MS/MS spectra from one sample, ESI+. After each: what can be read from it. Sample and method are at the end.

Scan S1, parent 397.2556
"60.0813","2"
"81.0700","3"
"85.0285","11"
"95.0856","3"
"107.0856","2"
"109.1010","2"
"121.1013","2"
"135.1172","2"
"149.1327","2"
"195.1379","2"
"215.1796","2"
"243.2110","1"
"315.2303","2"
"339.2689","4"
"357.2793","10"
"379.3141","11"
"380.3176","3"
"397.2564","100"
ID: By mass alone: 149.1327 C11H17+, 135.1172 C10H15+, 121.1013 C9H13+, 109.1010 C8H13+, 107.0856 C8H11+, 95.0856 C7H11+, 85.0285 C4H5O2+, 81.0700 C6H9+, 60.0813 C3H10N+. Often a marker: 85.0285 (the acylcarnitine marker); isomers are possible. Formula: undetermined. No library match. Elutes at 298 s.

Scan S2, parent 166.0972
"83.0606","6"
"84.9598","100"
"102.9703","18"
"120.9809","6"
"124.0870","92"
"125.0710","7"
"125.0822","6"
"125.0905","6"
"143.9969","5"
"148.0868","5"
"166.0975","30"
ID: Best ion formula, uncertain: C8H12N3O+. Elutes at 297 s.

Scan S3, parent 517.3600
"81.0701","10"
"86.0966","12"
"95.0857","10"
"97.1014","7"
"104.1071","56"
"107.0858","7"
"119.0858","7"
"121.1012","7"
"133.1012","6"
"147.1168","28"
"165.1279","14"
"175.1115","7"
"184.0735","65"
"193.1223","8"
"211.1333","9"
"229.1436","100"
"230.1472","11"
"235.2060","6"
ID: By mass alone: 147.1168 C11H15+, 133.1012 C10H13+, 121.1012 C9H13+, 119.0858 C9H11+, 107.0858 C8H11+, 104.1071 C5H14NO+, 97.1014 C7H13+, 95.0857 C7H11+, 86.0966 C5H12N+, 81.0701 C6H9+. Often a marker: 104.1071 (choline); isomers are possible. Formula: undetermined. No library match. Elutes at 295 s.

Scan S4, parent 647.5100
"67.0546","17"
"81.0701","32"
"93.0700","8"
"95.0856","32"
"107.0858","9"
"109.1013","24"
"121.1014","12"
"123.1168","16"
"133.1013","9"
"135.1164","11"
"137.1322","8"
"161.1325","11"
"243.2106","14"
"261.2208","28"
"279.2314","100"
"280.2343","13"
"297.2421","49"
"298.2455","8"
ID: Tentative formulas, best first: C36H71O9+ 0.53. The first would be C36H70O9 as [M+H]+. Assuming C36H71O9+: fragment formulas: 297.2421 C18H33O3+, 279.2314 C18H31O2+, 261.2208 C18H29O+, 243.2106 C18H27+, 161.1325 C12H17+, 137.1322 C10H17+, 135.1164 C10H15+, 133.1013 C10H13+, 123.1168 C9H15+, 121.1014 C9H13+, 109.1013 C8H13+, 107.0858 C8H11+, 95.0856 C7H11+, 93.0700 C7H9+, 81.0701 C6H9+, 67.0546 C5H7+. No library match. Elutes at 297 s.

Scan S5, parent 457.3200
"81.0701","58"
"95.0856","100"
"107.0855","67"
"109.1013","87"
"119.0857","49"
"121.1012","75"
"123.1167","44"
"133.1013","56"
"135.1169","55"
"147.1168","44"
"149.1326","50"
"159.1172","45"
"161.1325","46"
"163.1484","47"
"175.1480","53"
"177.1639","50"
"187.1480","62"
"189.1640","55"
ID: By mass alone: 163.1484 C12H19+, 161.1325 C12H17+, 159.1172 C12H15+, 149.1326 C11H17+, 147.1168 C11H15+, 135.1169 C10H15+, 133.1013 C10H13+, 123.1167 C9H15+, 121.1012 C9H13+, 119.0857 C9H11+, 109.1013 C8H13+, 107.0855 C8H11+, 95.0856 C7H11+, 81.0701 C6H9+. Tentative formulas, best first: C31H41N2O+ 0.15. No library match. Elutes at 295 s.

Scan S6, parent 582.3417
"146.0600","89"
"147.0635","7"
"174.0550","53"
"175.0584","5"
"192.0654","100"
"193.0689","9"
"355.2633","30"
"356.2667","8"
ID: Likely formula C34H47NO7 ([M+H]+, ion C34H48NO7+). Class: Steroids and steroid derivatives. This scan alone may not settle the call. Elutes at 301 s.
Peaks:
355.2633 C24H35O2+
192.0654 C10H10NO3+
174.0550 C10H8NO2+
146.0600 C9H8NO+
Chance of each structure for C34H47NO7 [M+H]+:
CC(CCC(=O)O)C1CCC2C3C(O)CC4CC(OC(=O)CC5C(=O)Nc6ccccc65)CCC4(C)C3CC(O)C12C (in silico) (15%)
something else (85%)

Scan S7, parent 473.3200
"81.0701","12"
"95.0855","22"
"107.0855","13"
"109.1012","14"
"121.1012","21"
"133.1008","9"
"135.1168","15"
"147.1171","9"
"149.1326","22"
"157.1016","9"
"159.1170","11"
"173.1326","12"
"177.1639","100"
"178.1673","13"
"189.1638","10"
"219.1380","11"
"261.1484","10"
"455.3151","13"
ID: [M+Na]+ of C27H46O5; a weak lead is trihydroxycholestanoic acid, CC(CCCC(C)C1CCC2C3C(O)CC4CC(O)CCC4(C)C3CC(O)C12C)C(=O)O or something close to it. This ion alone may not settle the call. Elutes at 296 s.
Peaks:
455.3151 C27H44NaO4+ loss of H2O
261.1484 C16H21O3+
219.1380 C14H19O2+
189.1638 C14H21+
177.1639 C13H21+
173.1326 C13H17+
159.1170 C12H15+
157.1016 C12H13+
149.1326 C11H17+
147.1171 C11H15+
135.1168 C10H15+
133.1008 C10H13+
121.1012 C9H13+
109.1012 C8H13+
107.0855 C8H11+
95.0855 C7H11+
81.0701 C6H9+

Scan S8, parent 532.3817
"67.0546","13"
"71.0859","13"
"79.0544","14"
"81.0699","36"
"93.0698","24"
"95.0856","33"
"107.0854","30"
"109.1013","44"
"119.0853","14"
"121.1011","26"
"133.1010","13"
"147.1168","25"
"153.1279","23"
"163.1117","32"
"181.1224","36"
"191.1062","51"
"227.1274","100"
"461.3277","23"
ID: Likely formula C28H50O8 ([M+NH4]+, ion C28H54NO8+). This scan alone may not settle the call. Elutes at 301 s.
Peaks:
461.3277 C28H45O5+ loss of H9NO3
227.1274 C12H19O4+
191.1062 C12H15O2+
181.1224 C11H17O2+
163.1117 C11H15O+
153.1279 C10H17O+
147.1168 C11H15+
133.1010 C10H13+
121.1011 C9H13+
119.0853 C9H11+
109.1013 C8H13+
107.0854 C8H11+
95.0856 C7H11+
93.0698 C7H9+
81.0699 C6H9+
79.0544 C6H7+
71.0859 C5H11+
67.0546 C5H7+

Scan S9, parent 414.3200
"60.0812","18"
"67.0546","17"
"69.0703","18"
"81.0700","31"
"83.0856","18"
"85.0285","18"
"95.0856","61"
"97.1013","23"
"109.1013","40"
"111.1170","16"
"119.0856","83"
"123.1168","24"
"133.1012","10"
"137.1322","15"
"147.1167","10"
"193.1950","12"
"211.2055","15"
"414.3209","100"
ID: Ion formula C23H44NO5+; adduct and structure open. Elutes at 296 s.
Peaks:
414.3209 C23H44NO5+ (precursor)
211.2055 C14H27O+
193.1950 C14H25+
147.1167 C11H15+
137.1322 C10H17+
133.1012 C10H13+
123.1168 C9H15+
119.0856 C9H11+
111.1170 C8H15+
109.1013 C8H13+
97.1013 C7H13+
95.0856 C7H11+
85.0285 C4H5O2+
83.0856 C6H11+
81.0700 C6H9+
69.0703 C5H9+
67.0546 C5H7+
60.0812 C3H10N+

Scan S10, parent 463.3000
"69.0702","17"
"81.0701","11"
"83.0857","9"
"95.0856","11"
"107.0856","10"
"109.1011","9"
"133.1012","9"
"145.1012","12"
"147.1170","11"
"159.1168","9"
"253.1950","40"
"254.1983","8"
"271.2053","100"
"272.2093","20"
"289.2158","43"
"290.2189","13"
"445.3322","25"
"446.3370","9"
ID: By mass alone: 159.1168 C12H15+, 147.1170 C11H15+, 145.1012 C11H13+, 133.1012 C10H13+, 109.1011 C8H13+, 107.0856 C8H11+, 95.0856 C7H11+, 83.0857 C6H11+, 81.0701 C6H9+, 69.0702 C5H9+. Formula: undetermined. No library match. Elutes at 297 s.

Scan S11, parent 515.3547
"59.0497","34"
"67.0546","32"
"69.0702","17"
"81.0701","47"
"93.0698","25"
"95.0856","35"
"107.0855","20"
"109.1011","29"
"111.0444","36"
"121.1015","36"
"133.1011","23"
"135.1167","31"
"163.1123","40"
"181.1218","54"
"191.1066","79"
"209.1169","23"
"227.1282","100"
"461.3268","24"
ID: By mass alone: 135.1167 C10H15+, 133.1011 C10H13+, 121.1015 C9H13+, 109.1011 C8H13+, 107.0855 C8H11+, 95.0856 C7H11+, 93.0698 C7H9+, 81.0701 C6H9+, 69.0702 C5H9+, 67.0546 C5H7+, 59.0497 C3H7O+. Tentative formulas, best first: C28H51O8+ 0.23. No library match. Elutes at 301 s.

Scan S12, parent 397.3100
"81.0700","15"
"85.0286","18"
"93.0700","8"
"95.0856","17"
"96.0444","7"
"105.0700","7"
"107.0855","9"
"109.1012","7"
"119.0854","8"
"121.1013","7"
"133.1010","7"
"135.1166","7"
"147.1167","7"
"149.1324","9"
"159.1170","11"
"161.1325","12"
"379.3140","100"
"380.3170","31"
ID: Ion formula C27H41O2+; adduct and structure open. Much of the strong signal is not assigned to this ion. Elutes at 304 s.

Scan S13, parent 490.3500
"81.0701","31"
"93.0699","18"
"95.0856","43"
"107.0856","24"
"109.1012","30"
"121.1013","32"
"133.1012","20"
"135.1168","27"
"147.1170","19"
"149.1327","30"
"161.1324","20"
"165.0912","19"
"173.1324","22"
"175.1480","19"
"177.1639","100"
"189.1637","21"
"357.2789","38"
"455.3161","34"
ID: Likely formula C29H44O5 ([M+NH4]+, ion C29H48NO5+). Elutes at 297 s.
Peaks:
455.3161 C29H43O4+ loss of H2O + NH3
357.2789 C24H37O2+
189.1637 C14H21+
177.1639 C13H21+
175.1480 C13H19+
173.1324 C13H17+
165.0912 C10H13O2+
161.1324 C12H17+
149.1327 C11H17+
147.1170 C11H15+
135.1168 C10H15+
133.1012 C10H13+
121.1013 C9H13+
109.1012 C8H13+
107.0856 C8H11+
95.0856 C7H11+
93.0699 C7H9+
81.0701 C6H9+

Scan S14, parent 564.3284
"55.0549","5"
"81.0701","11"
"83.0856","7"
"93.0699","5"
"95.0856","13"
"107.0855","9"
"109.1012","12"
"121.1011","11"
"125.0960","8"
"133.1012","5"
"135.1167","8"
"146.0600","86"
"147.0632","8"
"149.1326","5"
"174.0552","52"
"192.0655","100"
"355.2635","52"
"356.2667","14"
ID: Best ion formula, uncertain: C34H46NO6+. Elutes at 303 s.
Peaks:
355.2635 C24H35O2+
192.0655 C10H10NO3+
174.0552 C10H8NO2+
149.1326 C11H17+
146.0600 C9H8NO+
135.1167 C10H15+
133.1012 C10H13+
125.0960 C8H13O+
121.1011 C9H13+
109.1012 C8H13+
107.0855 C8H11+
95.0856 C7H11+
93.0699 C7H9+
83.0856 C6H11+
81.0701 C6H9+
55.0549 C4H7+

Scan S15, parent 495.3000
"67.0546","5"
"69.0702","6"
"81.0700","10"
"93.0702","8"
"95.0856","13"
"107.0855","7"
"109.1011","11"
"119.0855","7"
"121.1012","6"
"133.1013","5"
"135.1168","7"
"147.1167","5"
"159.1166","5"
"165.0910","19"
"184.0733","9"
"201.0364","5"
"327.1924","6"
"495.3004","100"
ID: By mass alone: 159.1166 C12H15+, 147.1167 C11H15+, 135.1168 C10H15+, 133.1013 C10H13+, 121.1012 C9H13+, 119.0855 C9H11+, 109.1011 C8H13+, 107.0855 C8H11+, 95.0856 C7H11+, 93.0702 C7H9+, 81.0700 C6H9+, 69.0702 C5H9+, 67.0546 C5H7+. Formula: undetermined. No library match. Elutes at 303 s.

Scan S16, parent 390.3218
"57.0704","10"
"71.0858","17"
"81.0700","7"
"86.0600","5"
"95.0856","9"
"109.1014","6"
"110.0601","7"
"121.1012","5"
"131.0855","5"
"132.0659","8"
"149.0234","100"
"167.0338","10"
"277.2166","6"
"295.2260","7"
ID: Best ion formula, uncertain: C21H44NO5+. Elutes at 300 s.

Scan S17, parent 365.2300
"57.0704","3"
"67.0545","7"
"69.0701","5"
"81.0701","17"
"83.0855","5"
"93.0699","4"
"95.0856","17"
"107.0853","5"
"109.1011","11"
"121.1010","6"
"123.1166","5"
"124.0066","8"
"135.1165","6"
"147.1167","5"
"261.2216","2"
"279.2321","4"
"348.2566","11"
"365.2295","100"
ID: Best ion formula, uncertain: C19H34NaO5+. This ion alone may not settle the call. Elutes at 306 s.
Peaks:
365.2295 C19H34NaO5+ (precursor)
279.2321 C18H31O2+ loss of CH3NaO3
261.2216 C18H29O+
147.1167 C11H15+
135.1165 C10H15+
123.1166 C9H15+
121.1010 C9H13+
109.1011 C8H13+
107.0853 C8H11+
95.0856 C7H11+
93.0699 C7H9+
83.0855 C6H11+
81.0701 C6H9+
69.0701 C5H9+
67.0545 C5H7+
57.0704 C4H9+

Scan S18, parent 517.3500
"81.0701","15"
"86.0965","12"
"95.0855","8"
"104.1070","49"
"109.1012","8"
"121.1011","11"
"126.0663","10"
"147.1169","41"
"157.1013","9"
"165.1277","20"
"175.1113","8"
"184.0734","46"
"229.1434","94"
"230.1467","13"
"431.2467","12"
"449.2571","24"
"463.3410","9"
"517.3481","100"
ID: By mass alone: 157.1013 C12H13+, 147.1169 C11H15+, 121.1011 C9H13+, 109.1012 C8H13+, 104.1070 C5H14NO+, 95.0855 C7H11+, 86.0965 C5H12N+, 81.0701 C6H9+. Often a marker: 104.1070 (choline); isomers are possible. Formula: undetermined. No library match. Elutes at 297 s.

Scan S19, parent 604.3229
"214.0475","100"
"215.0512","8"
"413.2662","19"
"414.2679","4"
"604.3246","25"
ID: Likely formula C34H47NO7 ([M+Na]+, ion C34H47NNaO7+). Elutes at 301 s.
Peaks:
604.3246 C34H47NNaO7+ (precursor)
214.0475 C10H9NNaO3+
Chance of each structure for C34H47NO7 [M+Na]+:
CC(CCC(=O)O)C1CCC2C3C(O)CC4CC(OC(=O)CC5C(=O)Nc6ccccc65)CCC4(C)C3CC(O)C12C (in silico) (20%)
something else (80%)

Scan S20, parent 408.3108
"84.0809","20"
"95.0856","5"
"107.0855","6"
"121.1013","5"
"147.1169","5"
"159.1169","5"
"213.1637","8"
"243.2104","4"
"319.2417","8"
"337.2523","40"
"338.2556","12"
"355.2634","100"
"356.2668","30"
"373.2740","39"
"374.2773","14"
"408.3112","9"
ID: [M+NH4]+ of C24H38O4; a weak lead is 7alpha-hydroxy-3-oxo-5beta-cholan-24-oate, CC(CCC(=O)O)C1CCC2C3C(O)CC4CC(=O)CCC4(C)C3CCC12C or something close to it. Elutes at 299 s.
Peaks:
408.3112 C24H42NO4+ (precursor)
373.2740 C24H37O3+ loss of H2O + NH3
355.2634 C24H35O2+ loss of 2 H2O + NH3
337.2523 C24H33O+ loss of H9NO3
319.2417 C24H31+ loss of H11NO4
243.2104 C18H27+
213.1637 C16H21+
159.1169 C12H15+
147.1169 C11H15+
121.1013 C9H13+
107.0855 C8H11+
95.0856 C7H11+
Chance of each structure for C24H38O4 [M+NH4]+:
7alpha-hydroxy-3-oxo-5beta-cholan-24-oate, CC(CCC(=O)O)C1CCC2C3C(O)CC4CC(=O)CCC4(C)C3CCC12C (41%)
12alpha-hydroxy-3-oxo-5beta-cholan-24-oate, CC(CCC(=O)O)C1CCC2C3CCC4CC(=O)CCC4(C)C3CC(O)C12C (24%)
3beta-Hydroxy-11-oxo-5beta-cholan-24-oic Acid, CC(CCC(=O)O)C1CCC2C3CCC4CC(O)CCC4(C)C3C(=O)CC12C (6%)
CC(CCC(=O)O)C1CCC2C3CC(=O)C4CC(O)CCC4(C)C3CCC12C (5%)
something else (24%)

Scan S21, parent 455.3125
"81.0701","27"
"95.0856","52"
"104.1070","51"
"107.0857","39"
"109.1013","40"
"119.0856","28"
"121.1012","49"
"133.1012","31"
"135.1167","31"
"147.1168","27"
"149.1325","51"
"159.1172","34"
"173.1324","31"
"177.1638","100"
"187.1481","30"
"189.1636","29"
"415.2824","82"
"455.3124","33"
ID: Best ion formula, uncertain: C29H43O4+. Elutes at 297 s.
Peaks:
455.3124 C29H43O4+ (precursor)
415.2824 C26H39O4+ loss of C3H4
189.1636 C14H21+
187.1481 C14H19+
177.1638 C13H21+
173.1324 C13H17+
159.1172 C12H15+
149.1325 C11H17+
147.1168 C11H15+
135.1167 C10H15+
133.1012 C10H13+
121.1012 C9H13+
119.0856 C9H11+
109.1013 C8H13+
107.0857 C8H11+
95.0856 C7H11+
81.0701 C6H9+

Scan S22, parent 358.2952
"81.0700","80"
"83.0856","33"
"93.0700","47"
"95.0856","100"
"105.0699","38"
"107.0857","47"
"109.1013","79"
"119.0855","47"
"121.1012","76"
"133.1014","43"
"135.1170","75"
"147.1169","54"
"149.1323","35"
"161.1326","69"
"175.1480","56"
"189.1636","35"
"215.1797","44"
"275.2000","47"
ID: Ion formula C20H40NO4+; adduct and structure open. This scan alone may not settle the call. Elutes at 295 s.
Peaks:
189.1636 C14H21+
175.1480 C13H19+
161.1326 C12H17+
149.1323 C11H17+
147.1169 C11H15+
135.1170 C10H15+
133.1014 C10H13+
121.1012 C9H13+
119.0855 C9H11+
109.1013 C8H13+
107.0857 C8H11+
105.0699 C8H9+
95.0856 C7H11+
93.0700 C7H9+
83.0856 C6H11+
81.0700 C6H9+

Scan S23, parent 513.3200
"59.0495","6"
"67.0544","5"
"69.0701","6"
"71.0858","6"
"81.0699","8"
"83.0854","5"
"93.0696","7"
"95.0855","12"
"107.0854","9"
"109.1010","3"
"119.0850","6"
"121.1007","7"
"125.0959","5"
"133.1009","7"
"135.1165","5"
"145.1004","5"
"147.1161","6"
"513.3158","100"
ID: By mass alone: 135.1165 C10H15+, 133.1009 C10H13+, 109.1010 C8H13+, 107.0854 C8H11+, 95.0855 C7H11+, 93.0696 C7H9+, 83.0854 C6H11+, 81.0699 C6H9+, 71.0858 C5H11+, 69.0701 C5H9+, 67.0544 C5H7+, 59.0495 C3H7O+. Tentative formulas, best first: C31H45O6+ 0.43. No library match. Elutes at 304 s.

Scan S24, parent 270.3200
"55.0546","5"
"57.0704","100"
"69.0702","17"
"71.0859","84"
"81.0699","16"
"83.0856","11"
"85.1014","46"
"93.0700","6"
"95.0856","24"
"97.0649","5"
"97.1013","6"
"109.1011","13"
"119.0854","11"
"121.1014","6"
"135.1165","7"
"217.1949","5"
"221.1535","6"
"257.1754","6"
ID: By mass alone: 69.0702 C5H9+, 57.0704 C4H9+, 55.0546 C4H7+. Formula: undetermined. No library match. Elutes at 302 s.

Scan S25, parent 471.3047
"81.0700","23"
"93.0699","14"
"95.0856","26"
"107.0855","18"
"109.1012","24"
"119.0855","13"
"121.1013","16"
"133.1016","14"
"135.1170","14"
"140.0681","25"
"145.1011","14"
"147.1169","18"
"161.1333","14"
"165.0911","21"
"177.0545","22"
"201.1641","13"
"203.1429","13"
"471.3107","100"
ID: By mass alone: 161.1333 C12H17+, 147.1169 C11H15+, 145.1011 C11H13+, 135.1170 C10H15+, 133.1016 C10H13+, 121.1013 C9H13+, 119.0855 C9H11+, 109.1012 C8H13+, 107.0855 C8H11+, 95.0856 C7H11+, 93.0699 C7H9+, 81.0700 C6H9+. Formula: undetermined. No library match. Elutes at 304 s.

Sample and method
Source: Mus musculus
Instrument: Q Exactive
Preparation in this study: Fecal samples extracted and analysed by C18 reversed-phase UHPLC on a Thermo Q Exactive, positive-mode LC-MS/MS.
This injection: treatment: sleep disruption; method: C18 RP UHPLC, Q Exactive, positive mode; material: feces; strain: C57BL/6N; latitude and longitude as deposited: 42.06 N, 87.67 W; medium: regular chow diet; time: day 4 of sleep disruption
Study: ONR MouseStudy
MassIVE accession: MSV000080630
